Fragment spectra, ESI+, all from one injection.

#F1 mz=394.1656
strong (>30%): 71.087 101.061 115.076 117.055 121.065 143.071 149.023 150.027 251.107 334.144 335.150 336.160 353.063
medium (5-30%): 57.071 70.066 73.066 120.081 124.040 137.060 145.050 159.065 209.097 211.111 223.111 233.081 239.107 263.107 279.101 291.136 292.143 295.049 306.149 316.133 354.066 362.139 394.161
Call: By mass alone: 143.071 C7H11O3+, 124.040 C6H6NO2+, 121.065 C8H9O+, 120.081 C8H10N+, 117.055 C5H9O3+, 115.076 C6H11O2+, 101.061 C5H9O2+, 73.066 C4H9O+, 70.066 C4H8N+. Commonly read as 120.081 (phenylalanine immonium), though other structures fit. No confident formula. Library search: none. It comes off at 5.1 min.

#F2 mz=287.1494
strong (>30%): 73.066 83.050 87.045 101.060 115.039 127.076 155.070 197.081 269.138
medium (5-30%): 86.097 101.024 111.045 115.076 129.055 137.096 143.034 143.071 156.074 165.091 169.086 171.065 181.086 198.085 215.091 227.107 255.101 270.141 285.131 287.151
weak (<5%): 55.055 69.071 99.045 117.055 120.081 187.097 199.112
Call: Tentative formulas, best first: C14H23O6+ (84% of fragment height). The first would be C14H22O6 as [M+H]+. Assuming C14H23O6+: main product ions: 269.138 C14H21O5+, 197.081 C10H13O4+, 187.097 C9H15O4+, 181.086 C10H13O3+, 171.065 C8H11O4+, 169.086 C9H13O3+, 165.091 C10H13O2+, 155.070 C8H11O3+, 143.071 C7H11O3+, 143.034 C6H7O4+, 137.096 C9H13O+, 129.055 C6H9O3+, 127.076 C7H11O2+, 117.055 C5H9O3+, 115.076 C6H11O2+, 115.039 C5H7O3+, 111.045 C6H7O2+, 101.060 C5H9O2+, 101.024 C4H5O3+, 99.045 C5H7O2+, 87.045 C4H7O2+, 83.050 C5H7O+, 73.066 C4H9O+, 69.071 C5H9+, 55.055 C4H7+. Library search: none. It comes off at 5.0 min.

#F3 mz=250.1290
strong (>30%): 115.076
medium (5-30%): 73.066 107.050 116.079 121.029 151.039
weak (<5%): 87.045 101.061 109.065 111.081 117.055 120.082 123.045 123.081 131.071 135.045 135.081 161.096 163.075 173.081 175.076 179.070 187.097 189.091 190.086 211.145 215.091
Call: C10H20NO6+; most likely C10H16O6 as [M+NH4]+. No structure assigned. Confidence 0.77. It comes off at 5.1 min.
Peaks:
- 179.070 C10H11O3+ loss of H9NO3
- 173.081 C8H13O4+ loss of C2H7NO2
- 151.039 C8H7O3+ loss of C2H13NO3
- 121.029 C7H5O2+
- 117.055 C5H9O3+
- 115.076 C6H11O2+
- 107.050 C7H7O+
- 73.066 C4H9O+

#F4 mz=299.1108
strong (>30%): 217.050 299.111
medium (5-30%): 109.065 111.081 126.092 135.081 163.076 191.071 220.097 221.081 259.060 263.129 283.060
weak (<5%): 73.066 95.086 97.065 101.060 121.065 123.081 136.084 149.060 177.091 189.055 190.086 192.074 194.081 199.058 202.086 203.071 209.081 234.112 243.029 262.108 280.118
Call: By mass alone: 135.081 C9H11O+, 126.092 C7H12NO+, 111.081 C7H11O+, 109.065 C7H9O+. No confident formula. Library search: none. It comes off at 5.1 min.

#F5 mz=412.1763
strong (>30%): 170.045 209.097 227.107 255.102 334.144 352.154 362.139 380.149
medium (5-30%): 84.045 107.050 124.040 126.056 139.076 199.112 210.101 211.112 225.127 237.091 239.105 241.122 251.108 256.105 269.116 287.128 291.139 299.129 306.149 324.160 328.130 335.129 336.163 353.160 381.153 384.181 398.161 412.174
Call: Reads as metal adduct ion. Confidence 0.51. It comes off at 5.1 min.

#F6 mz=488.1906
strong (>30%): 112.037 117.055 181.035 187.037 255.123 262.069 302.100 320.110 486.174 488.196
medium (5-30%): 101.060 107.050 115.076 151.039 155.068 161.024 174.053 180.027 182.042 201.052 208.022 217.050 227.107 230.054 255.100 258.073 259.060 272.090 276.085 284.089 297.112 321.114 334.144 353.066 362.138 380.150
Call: By mass alone: 117.055 C5H9O3+, 115.076 C6H11O2+, 107.050 C7H7O+, 101.060 C5H9O2+. No confident formula. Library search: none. It comes off at 5.0 min.

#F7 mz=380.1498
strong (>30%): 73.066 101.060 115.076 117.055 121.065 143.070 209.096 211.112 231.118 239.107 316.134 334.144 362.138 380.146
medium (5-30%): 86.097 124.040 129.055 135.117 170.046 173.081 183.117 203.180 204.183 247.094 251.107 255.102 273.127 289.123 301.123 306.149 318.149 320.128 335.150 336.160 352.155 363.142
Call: Ion formula probably C22H22NO5+. Confidence 0.83. It comes off at 5.1 min.
Peaks:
- 352.155 C21H22NO4+ loss of CO
- 336.160 C21H22NO3+ loss of CO2
- 334.144 C21H20NO3+ loss of CH2O2
- 320.128 C20H18NO3+ loss of C2H4O2
- 318.149 C21H20NO2+ loss of CH2O3
- 316.134 C21H18NO2+ loss of CH2O2 + H2O
- 306.149 C20H20NO2+ loss of C2H2O3
- 301.123 C21H17O2+ loss of CH5NO3
- 289.123 C20H17O2+ loss of C2H5NO3
- 273.127 C20H17O+
- 255.102 C16H15O3+
- 251.107 C17H15O2+
- 239.107 C16H15O2+
- 231.118 C18H15+
- 211.112 C15H15O+
- 209.096 C15H13O+
- 183.117 C14H15+
- 173.081 C8H13O4+
- 170.046 C7H8NO4+
- 143.070 C7H11O3+
- 135.117 C10H15+
- 129.055 C6H9O3+
- 124.040 C6H6NO2+
- 121.065 C8H9O+
- 117.055 C5H9O3+
- 115.076 C6H11O2+
- 101.060 C5H9O2+
- 86.097 C5H12N+
- 73.066 C4H9O+

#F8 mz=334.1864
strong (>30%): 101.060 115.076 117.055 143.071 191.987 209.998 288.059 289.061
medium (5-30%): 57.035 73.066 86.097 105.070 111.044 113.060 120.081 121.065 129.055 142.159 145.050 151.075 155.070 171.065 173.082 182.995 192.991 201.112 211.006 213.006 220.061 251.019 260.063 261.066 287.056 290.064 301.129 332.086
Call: By mass alone: 143.071 C7H11O3+, 142.159 C9H20N+, 129.055 C6H9O3+, 121.065 C8H9O+, 120.081 C8H10N+, 117.055 C5H9O3+, 115.076 C6H11O2+, 113.060 C6H9O2+, 111.044 C6H7O2+, 105.070 C8H9+, 101.060 C5H9O2+, 86.097 C5H12N+. No confident formula. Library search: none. It comes off at 5.1 min.

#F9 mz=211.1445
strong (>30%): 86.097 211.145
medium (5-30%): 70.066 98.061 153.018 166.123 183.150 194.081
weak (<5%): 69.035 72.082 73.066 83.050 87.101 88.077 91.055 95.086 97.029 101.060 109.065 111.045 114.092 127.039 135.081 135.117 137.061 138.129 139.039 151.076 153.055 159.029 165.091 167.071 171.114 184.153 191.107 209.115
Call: Likely Cyclo(proline-leucine), CC(C)CC1NC(=O)C2CCCN2C1=O or a close isomer (C11H18N2O2, [M+H]+). Class: Carboxylic acids and derivatives. Confidence 0.80. It comes off at 5.1 min.
Peaks:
- 211.145 C11H19N2O2+ precursor
- 183.150 C10H19N2O+ loss of CO
- 166.123 C10H16NO+ loss of CH3NO
- 165.091 C10H13O2+ loss of CH6N2
- 151.076 C9H11O2+ loss of C2H8N2
- 135.117 C10H15+ loss of CH4N2O2
- 135.081 C9H11O+ loss of C2H8N2O
- 111.045 C6H7O2+
- 98.061 C5H8NO+
- 91.055 C7H7+
- 88.077 C4H10NO+
- 86.097 C5H12N+
- 72.082 C4H10N+
- 70.066 C4H8N+
- 69.035 C4H5O+
Possible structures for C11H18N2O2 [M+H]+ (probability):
- Cyclo(proline-leucine), CC(C)CC1NC(=O)C2CCCN2C1=O: 0.44
- something else: 0.56

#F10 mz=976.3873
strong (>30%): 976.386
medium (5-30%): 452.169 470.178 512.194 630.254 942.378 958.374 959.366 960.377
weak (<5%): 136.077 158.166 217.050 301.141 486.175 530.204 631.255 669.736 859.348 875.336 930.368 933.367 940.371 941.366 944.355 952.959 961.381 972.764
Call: Mass differences fit NH3 to 959.366. By mass alone: 136.077 C8H10NO+. No confident formula. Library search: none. It comes off at 5.0 min.

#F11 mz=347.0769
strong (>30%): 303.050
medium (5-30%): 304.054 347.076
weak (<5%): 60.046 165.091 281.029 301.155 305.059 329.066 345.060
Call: Ion formula probably C17H15O8+. A better scan would help confirm this. Confidence 0.55. It comes off at 5.1 min.
Peaks:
- 347.076 C17H15O8+ precursor
- 303.050 C15H11O7+ loss of C2H4O

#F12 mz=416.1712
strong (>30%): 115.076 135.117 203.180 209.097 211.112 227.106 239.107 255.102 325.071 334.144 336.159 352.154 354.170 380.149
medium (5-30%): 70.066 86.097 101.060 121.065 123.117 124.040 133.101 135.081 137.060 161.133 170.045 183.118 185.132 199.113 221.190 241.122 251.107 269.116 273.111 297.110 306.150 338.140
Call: Probably not a sample metabolite as such: calcium adduct ion, CaC16H30N3O7+. Confidence 0.57. It comes off at 5.1 min.

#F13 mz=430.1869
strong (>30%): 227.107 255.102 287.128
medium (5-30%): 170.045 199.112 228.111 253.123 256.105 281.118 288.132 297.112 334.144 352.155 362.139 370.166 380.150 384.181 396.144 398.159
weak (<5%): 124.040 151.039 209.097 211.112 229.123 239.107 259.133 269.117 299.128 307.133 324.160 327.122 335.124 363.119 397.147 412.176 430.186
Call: C23H28NO7+; most likely C23H27NO7 as [M+H]+. No structure assigned. Confidence 0.82. It comes off at 5.0 min.
Peaks:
- 430.186 C23H28NO7+ precursor
- 384.181 C22H26NO5+ loss of CH2O2
- 380.150 C22H22NO5+ loss of CH6O2
- 370.166 C21H24NO5+ loss of C2H4O2
- 362.139 C22H20NO4+ loss of CH8O3
- 352.155 C21H22NO4+ loss of C2H6O3
- 334.144 C21H20NO3+ loss of C2H8O4
- 297.112 C18H17O4+
- 287.128 C17H19O4+
- 281.118 C18H17O3+
- 259.133 C16H19O3+
- 255.102 C16H15O3+
- 253.123 C17H17O2+
- 229.123 C15H17O2+
- 227.107 C15H15O2+
- 211.112 C15H15O+
- 199.112 C14H15O+
- 170.045 C7H8NO4+

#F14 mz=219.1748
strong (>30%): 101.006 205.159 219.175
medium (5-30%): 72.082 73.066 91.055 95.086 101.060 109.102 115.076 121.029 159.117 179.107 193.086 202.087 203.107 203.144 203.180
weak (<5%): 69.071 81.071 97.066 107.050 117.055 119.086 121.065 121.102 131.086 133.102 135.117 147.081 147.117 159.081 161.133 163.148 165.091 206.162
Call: Ion formula probably C15H23O+. It comes off at 5.0 min.

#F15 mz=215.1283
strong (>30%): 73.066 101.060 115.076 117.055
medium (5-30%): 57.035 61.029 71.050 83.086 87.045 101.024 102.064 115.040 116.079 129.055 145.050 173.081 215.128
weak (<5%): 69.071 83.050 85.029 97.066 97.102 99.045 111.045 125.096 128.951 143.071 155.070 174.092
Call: Ion formula probably C11H19O4+. Confidence 0.53. It comes off at 5.1 min.
Peaks:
- 215.128 C11H19O4+ precursor
- 173.081 C8H13O4+ loss of C3H6
- 145.050 C6H9O4+ loss of C5H10
- 143.071 C7H11O3+ loss of C4H8O
- 129.055 C6H9O3+ loss of C5H10O
- 117.055 C5H9O3+ loss of C6H10O
- 115.076 C6H11O2+
- 115.040 C5H7O3+
- 111.045 C6H7O2+
- 101.060 C5H9O2+
- 101.024 C4H5O3+
- 99.045 C5H7O2+
- 87.045 C4H7O2+
- 83.086 C6H11+
- 73.066 C4H9O+
- 71.050 C4H7O+
- 61.029 C2H5O2+
- 57.035 C3H5O+

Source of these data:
Source: Fusarium fujikuroi
Mass spectrometer: Q Exactive
Sample metadata: treatment: conditioned medium of R. solanacearum ΔrmyA mutant (no ralsolamycin); material: culture extract; medium: low-nitrogen ICI medium (6 mM NH4NO3)
Project: Fusarium
Keywords: Co-Culture 10% ICI 100% ICI
